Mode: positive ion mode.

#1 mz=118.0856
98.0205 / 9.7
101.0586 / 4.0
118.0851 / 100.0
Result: Best ion formula, uncertain: C5H12NO2+. This scan alone may not settle the call. Elutes at 6.2 min.

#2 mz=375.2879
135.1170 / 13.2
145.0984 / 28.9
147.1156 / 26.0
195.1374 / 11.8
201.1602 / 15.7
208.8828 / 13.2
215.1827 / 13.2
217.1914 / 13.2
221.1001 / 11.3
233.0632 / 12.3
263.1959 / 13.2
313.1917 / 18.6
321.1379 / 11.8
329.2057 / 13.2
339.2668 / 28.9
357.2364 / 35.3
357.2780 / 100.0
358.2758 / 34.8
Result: Composition C24H39O3+; not identified further. Some main peaks are unassigned, so the spectrum may be mixed. Elutes at 6.2 min.

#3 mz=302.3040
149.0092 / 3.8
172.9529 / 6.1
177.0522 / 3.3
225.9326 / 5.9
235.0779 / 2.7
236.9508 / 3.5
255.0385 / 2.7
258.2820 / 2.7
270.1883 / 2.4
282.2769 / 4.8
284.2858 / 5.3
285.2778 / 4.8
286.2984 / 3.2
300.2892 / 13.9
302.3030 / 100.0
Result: Best ion formula, uncertain: C18H40NO2+. Elutes at 6.6 min.

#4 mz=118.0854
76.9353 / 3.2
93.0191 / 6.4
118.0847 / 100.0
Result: Best ion formula, uncertain: C5H12NO2+. This scan alone may not settle the call. Elutes at 7.1 min.

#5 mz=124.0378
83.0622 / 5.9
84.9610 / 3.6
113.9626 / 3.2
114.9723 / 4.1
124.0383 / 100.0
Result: Composition C6H6NO2+; not identified further. This scan alone may not settle the call. Elutes at 6.2 min.

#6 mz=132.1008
86.0965 / 100.0 = C5H12N+ loss of CH2O2
96.9385 / 8.2
97.0094 / 8.2
104.0109 / 26.1
115.9606 / 9.8
121.0338 / 12.2
132.1007 / 56.3 = precursor
Result: [M+H]+ of C6H13NO2; a weak lead is Leucine, CC(C)CC(N)C(=O)O or something close to it. Confidence 0.52. Elutes at 6.7 min.
Chance of each structure for C6H13NO2 [M+H]+: Leucine, CC(C)CC(N)C(=O)O, p=0.52; not listed, p=0.48

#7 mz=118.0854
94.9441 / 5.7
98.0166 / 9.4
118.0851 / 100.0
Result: Composition C5H12NO2+; not identified further. This scan alone may not settle the call. Elutes at 6.2 min.

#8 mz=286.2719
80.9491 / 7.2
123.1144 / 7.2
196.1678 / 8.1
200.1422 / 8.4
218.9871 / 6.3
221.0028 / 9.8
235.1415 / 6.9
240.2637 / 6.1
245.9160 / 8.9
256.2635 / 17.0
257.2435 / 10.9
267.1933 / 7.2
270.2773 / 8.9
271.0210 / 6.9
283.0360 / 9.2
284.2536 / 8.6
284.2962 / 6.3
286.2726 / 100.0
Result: Composition C17H36NO2+; not identified further. This scan alone may not settle the call. Elutes at 6.8 min.

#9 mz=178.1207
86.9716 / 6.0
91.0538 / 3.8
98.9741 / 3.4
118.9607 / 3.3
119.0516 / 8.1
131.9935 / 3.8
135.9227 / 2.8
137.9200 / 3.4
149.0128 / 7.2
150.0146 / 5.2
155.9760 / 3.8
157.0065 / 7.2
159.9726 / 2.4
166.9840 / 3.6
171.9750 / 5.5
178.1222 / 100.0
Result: Composition C11H16NO+; not identified further. This scan alone may not settle the call. Elutes at 7.1 min.

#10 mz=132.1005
74.9389 / 5.1
86.0961 / 52.2 = C5H12N+ loss of CH2O2
87.0962 / 5.9
107.0114 / 2.9
109.0302 / 6.6
112.0315 / 13.9
116.9898 / 5.9
120.0245 / 12.7
122.0156 / 3.9
124.9915 / 5.9
132.1008 / 100.0 = precursor
Result: Likely formula C6H13NO2 ([M+H]+, ion C6H14NO2+). This scan alone may not settle the call. Confidence 0.89. Elutes at 6.6 min.
Chance of each structure for C6H13NO2 [M+H]+: Leucine, CC(C)CC(N)C(=O)O, p=0.37; Isoleucine, CCC(C)C(N)C(=O)O, p=0.07; not listed, p=0.56

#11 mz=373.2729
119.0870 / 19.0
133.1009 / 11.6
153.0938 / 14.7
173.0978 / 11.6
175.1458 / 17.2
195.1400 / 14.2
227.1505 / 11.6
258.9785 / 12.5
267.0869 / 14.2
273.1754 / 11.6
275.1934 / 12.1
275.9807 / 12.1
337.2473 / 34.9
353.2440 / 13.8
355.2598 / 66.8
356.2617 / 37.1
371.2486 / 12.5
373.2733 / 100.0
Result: Best ion formula, uncertain: C24H37O3+. Elutes at 6.5 min.

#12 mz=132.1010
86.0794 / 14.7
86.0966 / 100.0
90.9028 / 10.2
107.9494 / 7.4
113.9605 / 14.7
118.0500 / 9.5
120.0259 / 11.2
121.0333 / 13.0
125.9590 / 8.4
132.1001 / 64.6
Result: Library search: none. Tentative formulas, best first: C6H14NO2+ 0.09. Mass differences fit CH2O2 to 86.0966. Small ions: 86.0966 C5H12N+. Elutes at 6.4 min.

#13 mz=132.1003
86.0965 / 100.0 = C5H12N+ loss of CH2O2
94.0182 / 8.6
132.1015 / 60.1 = precursor
Result: Best ion formula, uncertain: C6H14NO2+. Confidence 0.72. Elutes at 6.6 min.

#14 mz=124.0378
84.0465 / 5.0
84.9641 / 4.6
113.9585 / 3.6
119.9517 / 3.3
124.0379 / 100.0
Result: Best ion formula, uncertain: C6H6NO2+. This scan alone may not settle the call. Elutes at 6.6 min.

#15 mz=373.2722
77.0393 / 11.7 = C6H5+
107.0867 / 20.8 = C8H11+
121.1041 / 24.6
189.0175 / 11.7
199.1506 / 14.2
201.1592 / 25.8
203.1823 / 19.2
241.1930 / 16.7 = C18H25+
259.0833 / 14.6
274.1894 / 11.7
309.2554 / 59.2 = C23H33+ loss of CH2O2 + H2O
310.2604 / 14.6
316.1031 / 14.2
319.2424 / 29.6 = C24H31+ loss of 3 H2O
337.2498 / 42.1 = C24H33O+ loss of 2 H2O
355.2614 / 100.0 = C24H35O2+ loss of H2O
356.2630 / 13.3
373.2762 / 59.6 = precursor
Result: Best ion formula, uncertain: C24H37O3+. Confidence 0.86. Elutes at 6.3 min.

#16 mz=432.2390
85.0294 / 9.2 = C4H5O2+
107.0848 / 10.6 = C8H11+
108.0887 / 7.8
111.0443 / 12.0 = C6H7O2+
119.0861 / 100.0 = C9H11+
120.0868 / 9.0
129.0553 / 9.4 = C6H9O3+
133.0639 / 8.5 = C9H9O+
135.0809 / 33.5 = C9H11O+
241.9875 / 8.5
265.0089 / 6.8
278.1070 / 7.6
281.1317 / 18.2
300.1065 / 7.3
383.0685 / 7.3
415.1447 / 8.0
415.2090 / 59.0 = C24H31O6+ loss of NH3
416.2120 / 17.9
Result: Best ion formula, uncertain: C24H34NO6+. Confidence 0.82. Elutes at 6.5 min.

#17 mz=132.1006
84.0432 / 5.9 = C4H6NO+ loss of C2H8O
86.0954 / 52.0 = C5H12N+ loss of CH2O2
112.0312 / 15.6
112.9898 / 5.9
121.0323 / 16.8
132.1005 / 100.0 = precursor
Result: Best ion formula, uncertain: C6H14NO2+. Confidence 0.54. Elutes at 6.4 min.
Chance of each structure for C6H13NO2 [M+H]+: Isoleucine, CCC(C)C(N)C(=O)O, p=0.20; not listed, p=0.80

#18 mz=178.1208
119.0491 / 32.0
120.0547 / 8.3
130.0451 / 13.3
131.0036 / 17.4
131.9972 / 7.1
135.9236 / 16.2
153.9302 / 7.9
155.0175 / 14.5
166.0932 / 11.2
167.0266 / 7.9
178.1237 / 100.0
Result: Best ion formula, uncertain: C11H16NO+. This scan alone may not settle the call. Elutes at 6.5 min.

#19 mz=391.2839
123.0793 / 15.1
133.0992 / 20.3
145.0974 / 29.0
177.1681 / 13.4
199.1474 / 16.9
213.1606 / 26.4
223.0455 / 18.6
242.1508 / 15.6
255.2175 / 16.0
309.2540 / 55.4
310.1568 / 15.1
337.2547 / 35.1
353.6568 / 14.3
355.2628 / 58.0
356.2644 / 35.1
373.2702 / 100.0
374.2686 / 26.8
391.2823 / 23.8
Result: Composition C24H39O4+; not identified further. Some main peaks are unassigned, so the spectrum may be mixed. Elutes at 6.3 min.

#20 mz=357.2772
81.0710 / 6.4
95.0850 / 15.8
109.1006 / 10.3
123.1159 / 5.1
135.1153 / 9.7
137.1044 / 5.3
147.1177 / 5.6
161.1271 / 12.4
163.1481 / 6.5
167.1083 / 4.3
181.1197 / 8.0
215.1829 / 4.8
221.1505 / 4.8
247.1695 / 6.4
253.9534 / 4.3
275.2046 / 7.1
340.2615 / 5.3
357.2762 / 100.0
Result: Best ion formula, uncertain: C24H37O2+. Elutes at 6.7 min.

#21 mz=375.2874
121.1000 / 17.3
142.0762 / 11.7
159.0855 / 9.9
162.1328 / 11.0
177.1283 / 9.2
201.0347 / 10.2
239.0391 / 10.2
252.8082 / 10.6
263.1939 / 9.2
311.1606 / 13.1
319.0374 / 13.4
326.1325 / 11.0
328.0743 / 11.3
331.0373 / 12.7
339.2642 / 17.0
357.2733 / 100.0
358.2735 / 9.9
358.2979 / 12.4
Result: Composition C24H39O3+; not identified further. This scan alone may not settle the call. Elutes at 6.2 min.

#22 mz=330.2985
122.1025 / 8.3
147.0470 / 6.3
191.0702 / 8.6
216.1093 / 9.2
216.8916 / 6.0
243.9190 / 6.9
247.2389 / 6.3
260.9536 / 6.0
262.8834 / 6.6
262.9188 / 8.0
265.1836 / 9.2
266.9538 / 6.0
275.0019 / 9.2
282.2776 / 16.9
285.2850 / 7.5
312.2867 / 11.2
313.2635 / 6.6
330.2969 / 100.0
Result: Best ion formula, uncertain: C19H40NO3+. Elutes at 7.1 min.

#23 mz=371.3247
81.0693 / 9.2 = C6H9+
147.0501 / 8.0
165.1240 / 7.4 = C6H17N2O3+
167.0687 / 7.4 = C9H11O3+
264.0792 / 10.1
267.9028 / 12.6
268.2612 / 100.0 = C17H34NO+
301.0096 / 6.4
301.9522 / 9.8
311.1811 / 7.1
323.1955 / 6.1
327.0374 / 9.8
331.1641 / 6.1
341.0308 / 6.1
348.6918 / 7.4
348.9493 / 6.8
356.0770 / 6.4
369.2607 / 7.4
Result: Composition C21H43N2O3+; not identified further. This scan alone may not settle the call. Confidence 0.93. Elutes at 6.5 min.

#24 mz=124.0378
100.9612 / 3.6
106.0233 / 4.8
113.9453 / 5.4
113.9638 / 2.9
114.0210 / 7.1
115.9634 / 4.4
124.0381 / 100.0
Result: Likely inorganic or metal-containing ion. This scan alone may not settle the call. Confidence 0.64. Elutes at 6.3 min.

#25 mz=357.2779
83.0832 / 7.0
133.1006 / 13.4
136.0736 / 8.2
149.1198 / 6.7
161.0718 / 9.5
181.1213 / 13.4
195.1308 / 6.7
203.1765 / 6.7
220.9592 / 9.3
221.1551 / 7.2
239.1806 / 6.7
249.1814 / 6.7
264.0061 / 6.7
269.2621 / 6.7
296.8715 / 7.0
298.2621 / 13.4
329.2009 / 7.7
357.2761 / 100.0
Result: Best ion formula, uncertain: C24H37O2+. Elutes at 6.6 min.

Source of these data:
Sample origin: Mus musculus
MS platform: maXis
Preparation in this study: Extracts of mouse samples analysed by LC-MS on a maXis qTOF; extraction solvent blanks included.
This injection: genotype: wild type; model: MUP-uPA
Data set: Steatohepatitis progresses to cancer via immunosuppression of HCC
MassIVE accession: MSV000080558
